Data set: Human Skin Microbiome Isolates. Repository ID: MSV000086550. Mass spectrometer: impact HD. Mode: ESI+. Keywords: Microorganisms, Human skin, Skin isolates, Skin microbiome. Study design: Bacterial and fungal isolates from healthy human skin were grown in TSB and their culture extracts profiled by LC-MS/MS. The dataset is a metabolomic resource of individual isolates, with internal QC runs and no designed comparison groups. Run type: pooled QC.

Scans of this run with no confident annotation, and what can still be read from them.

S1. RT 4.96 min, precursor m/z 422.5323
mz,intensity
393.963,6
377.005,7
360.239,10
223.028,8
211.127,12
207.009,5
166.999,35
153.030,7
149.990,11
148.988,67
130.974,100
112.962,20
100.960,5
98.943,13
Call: Likely inorganic or metal-containing ion. Estimated probability 0.80.

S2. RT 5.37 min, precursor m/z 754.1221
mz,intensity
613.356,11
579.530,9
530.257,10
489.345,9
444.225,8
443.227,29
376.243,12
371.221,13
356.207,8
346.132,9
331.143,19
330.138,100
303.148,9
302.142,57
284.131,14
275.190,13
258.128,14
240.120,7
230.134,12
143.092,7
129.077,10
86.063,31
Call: No formula scored well. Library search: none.

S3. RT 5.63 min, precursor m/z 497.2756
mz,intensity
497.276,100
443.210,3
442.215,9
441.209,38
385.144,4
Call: Ion formula probably C26H34N8NaO+. A better scan would help confirm this.
